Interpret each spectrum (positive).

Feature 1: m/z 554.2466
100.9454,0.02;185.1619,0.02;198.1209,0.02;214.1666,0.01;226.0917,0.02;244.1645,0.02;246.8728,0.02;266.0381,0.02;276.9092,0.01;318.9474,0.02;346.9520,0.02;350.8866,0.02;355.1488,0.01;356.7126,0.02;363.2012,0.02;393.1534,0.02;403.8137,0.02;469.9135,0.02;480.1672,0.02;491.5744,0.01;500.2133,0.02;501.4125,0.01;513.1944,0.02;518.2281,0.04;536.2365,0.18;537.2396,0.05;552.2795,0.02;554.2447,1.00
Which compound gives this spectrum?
Losses from the precursor: H2O to 536.2365, 3 H2O to 500.2133. Tentative formulas, best first: C27H37N3NaO8+ (score 0.18, explains 50%); C29H36N3O8+ (score 0.10, explains 46%). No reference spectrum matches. Retention 235 s.

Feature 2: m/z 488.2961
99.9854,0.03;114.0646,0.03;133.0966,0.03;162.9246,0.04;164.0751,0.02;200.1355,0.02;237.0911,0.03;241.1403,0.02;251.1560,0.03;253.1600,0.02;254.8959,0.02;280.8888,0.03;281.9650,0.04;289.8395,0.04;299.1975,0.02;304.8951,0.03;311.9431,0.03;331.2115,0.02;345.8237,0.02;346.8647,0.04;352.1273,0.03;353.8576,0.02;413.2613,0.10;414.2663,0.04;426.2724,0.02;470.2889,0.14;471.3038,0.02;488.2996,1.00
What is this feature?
Composition C26H43NNaO6+; not identified further. This scan alone may not settle the call. Retention 250 s.

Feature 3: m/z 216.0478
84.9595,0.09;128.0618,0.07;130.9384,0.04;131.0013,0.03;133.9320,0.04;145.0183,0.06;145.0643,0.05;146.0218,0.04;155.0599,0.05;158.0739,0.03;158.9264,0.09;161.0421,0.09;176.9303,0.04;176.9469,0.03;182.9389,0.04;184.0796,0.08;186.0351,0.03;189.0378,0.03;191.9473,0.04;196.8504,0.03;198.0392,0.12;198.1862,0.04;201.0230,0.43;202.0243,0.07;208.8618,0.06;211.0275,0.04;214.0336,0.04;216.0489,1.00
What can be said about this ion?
Composition C12H10NOS+; not identified further. This scan alone may not settle the call. Retention 257 s.

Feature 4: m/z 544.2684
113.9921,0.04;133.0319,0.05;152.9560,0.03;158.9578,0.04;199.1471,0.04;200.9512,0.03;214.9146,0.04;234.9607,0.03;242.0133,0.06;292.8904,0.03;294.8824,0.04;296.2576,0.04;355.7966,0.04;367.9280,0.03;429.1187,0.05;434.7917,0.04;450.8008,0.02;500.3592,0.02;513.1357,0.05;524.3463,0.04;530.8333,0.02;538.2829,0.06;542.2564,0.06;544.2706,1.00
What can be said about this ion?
Tentative composition C31H39NNaO6+. This scan alone may not settle the call. Retention 281 s.

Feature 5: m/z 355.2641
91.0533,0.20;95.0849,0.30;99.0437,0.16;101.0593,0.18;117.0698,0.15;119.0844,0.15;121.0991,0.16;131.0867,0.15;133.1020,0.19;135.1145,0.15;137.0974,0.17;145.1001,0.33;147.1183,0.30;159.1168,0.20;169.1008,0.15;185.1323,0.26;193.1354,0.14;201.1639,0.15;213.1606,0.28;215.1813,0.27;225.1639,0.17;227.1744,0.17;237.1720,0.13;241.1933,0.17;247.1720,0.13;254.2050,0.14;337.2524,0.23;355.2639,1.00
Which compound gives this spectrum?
Losses from the precursor: H2O to 337.2524. Composition C24H35O2+; not identified further. Retention 285 s.

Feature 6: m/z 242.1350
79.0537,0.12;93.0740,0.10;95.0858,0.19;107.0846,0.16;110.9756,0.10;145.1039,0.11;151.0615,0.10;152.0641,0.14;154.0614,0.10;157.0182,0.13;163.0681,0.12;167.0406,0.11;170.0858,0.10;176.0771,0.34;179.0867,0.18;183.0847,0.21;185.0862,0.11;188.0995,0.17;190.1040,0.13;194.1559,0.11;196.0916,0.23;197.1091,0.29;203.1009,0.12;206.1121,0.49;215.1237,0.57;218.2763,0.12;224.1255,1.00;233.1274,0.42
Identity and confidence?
Losses from the precursor: H2O to 224.1255, HCN to 215.1237. Formula: undetermined. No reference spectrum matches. Retention 286 s.

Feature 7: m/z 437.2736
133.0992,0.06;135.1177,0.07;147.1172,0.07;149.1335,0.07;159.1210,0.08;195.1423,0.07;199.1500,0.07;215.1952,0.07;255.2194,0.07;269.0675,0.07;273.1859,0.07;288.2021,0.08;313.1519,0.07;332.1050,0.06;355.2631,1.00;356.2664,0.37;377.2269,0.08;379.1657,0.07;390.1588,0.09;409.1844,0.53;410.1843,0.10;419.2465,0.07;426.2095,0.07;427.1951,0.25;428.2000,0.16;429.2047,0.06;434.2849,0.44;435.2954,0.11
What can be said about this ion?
Tentative composition C25H41O4S+. This scan alone may not settle the call. Much of the strong signal is not assigned to this ion. Retention 291 s.

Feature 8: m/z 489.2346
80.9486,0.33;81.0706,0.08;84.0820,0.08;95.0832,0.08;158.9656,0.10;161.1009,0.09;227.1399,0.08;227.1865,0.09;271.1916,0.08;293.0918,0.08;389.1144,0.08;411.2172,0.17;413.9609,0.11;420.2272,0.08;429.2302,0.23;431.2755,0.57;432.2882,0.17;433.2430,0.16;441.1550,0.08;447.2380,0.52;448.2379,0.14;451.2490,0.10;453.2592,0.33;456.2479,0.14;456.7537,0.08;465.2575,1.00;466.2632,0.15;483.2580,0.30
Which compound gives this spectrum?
Losses from the precursor: HCl to 453.2592. Low-mass fragments fit 81.0706 C6H9+. Formula: undetermined. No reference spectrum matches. Retention 294 s.

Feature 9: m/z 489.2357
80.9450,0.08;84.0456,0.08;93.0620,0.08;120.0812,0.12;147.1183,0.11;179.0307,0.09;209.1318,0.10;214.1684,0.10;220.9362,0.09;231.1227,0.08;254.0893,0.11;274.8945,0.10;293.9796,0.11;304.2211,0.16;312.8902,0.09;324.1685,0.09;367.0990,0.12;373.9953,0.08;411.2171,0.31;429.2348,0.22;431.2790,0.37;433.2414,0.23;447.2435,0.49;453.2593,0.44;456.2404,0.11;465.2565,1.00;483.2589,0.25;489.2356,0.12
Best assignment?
Losses from the precursor: HCl to 453.2593. Low-mass fragments fit 120.0812 C8H10N+. Formula: undetermined. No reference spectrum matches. Retention 296 s.

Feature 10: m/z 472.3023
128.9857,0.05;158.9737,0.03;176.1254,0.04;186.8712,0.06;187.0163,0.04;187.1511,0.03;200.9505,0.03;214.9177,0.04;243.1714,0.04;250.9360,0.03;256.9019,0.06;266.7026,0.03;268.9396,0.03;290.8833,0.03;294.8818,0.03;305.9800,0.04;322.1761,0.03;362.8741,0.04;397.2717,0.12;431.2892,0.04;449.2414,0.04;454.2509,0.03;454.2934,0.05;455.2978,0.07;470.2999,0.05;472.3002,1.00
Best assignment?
Losses from the precursor: H2O to 454.2934, C2H5NO2 to 397.2717. Tentatively glycodeoxycholic acid, CC(CCC(=O)NCC(=O)O)C1CCC2C3CCC4CC(O)CCC4(C)C3CC(O)C12C or a related isomer (C26H43NO5, [M+Na]+). Retention 301 s.

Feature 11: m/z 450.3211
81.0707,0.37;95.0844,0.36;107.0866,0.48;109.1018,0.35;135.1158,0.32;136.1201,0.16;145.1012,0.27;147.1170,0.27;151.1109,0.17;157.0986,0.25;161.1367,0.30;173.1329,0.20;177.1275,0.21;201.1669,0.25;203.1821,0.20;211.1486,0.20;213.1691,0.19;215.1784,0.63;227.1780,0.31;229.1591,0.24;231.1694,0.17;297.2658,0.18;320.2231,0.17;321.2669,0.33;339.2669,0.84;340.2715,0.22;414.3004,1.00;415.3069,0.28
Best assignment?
Losses from the precursor: 2 H2O to 414.3004. C26H44NO5+; most likely C26H43NO5 as [M+H]+. No structure assigned. Class: Steroids and steroid derivatives. Retention 301 s.
Structure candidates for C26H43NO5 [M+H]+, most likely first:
glycodeoxycholic acid, CC(CCC(=O)NCC(=O)O)C1CCC2C3CCC4CC(O)CCC4(C)C3CC(O)C12C 30%
none of these 70%

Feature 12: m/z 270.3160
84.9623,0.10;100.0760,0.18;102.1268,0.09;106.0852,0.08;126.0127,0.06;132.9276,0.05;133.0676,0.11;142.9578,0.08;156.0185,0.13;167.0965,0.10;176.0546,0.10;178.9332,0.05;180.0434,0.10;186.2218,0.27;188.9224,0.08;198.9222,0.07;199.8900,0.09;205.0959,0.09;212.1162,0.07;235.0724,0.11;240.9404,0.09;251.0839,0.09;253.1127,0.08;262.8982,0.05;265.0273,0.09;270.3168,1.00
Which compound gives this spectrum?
Tentative composition C18H40N+. Retention 308 s.

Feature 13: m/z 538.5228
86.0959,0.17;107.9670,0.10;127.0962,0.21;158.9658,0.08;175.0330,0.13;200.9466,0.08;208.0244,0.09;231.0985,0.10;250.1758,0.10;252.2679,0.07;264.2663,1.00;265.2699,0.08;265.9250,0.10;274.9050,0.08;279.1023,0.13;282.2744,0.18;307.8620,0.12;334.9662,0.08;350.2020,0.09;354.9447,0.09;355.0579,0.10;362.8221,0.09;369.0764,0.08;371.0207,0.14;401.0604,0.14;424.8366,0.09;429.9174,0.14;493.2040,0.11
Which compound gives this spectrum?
Tentative composition C34H68NO3+. This scan alone may not settle the call. Retention 332 s.

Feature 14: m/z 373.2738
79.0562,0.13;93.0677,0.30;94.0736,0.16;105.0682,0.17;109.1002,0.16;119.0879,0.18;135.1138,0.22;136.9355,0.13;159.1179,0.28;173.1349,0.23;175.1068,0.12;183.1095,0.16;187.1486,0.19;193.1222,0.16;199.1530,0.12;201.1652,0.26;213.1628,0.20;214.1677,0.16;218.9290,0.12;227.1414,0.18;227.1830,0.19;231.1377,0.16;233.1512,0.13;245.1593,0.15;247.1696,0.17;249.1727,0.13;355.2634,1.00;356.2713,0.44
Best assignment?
Losses from the precursor: H2O to 355.2634. Composition C24H37O3+; not identified further. Much of the strong signal is not assigned to this ion. Retention 334 s.

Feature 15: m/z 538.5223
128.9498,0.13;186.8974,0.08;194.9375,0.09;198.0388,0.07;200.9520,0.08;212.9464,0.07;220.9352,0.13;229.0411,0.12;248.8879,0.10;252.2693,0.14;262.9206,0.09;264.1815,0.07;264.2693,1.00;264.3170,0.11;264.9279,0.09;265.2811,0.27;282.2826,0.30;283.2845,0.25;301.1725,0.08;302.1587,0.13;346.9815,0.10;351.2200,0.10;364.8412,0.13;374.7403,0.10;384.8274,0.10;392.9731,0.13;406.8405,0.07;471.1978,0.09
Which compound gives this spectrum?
Tentatively the lipid Cer 34:1;O2 (C34H67NO3, [M+H]+). Much of the strong signal is not assigned to this ion. Retention 341 s.

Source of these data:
Acquired on: maXis
Preparation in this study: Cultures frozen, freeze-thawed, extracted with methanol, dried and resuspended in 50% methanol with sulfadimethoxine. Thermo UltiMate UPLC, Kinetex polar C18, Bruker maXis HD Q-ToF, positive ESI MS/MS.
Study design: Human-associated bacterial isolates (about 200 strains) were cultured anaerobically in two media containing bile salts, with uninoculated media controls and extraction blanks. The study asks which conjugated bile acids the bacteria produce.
Run type: medium control
Extract: methanol
Method: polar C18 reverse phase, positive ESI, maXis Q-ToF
Strain: Prevotella disiens DNF00882
Time: 72 h anaerobic incubation
Medium: fecal culture medium with bile salts
Project: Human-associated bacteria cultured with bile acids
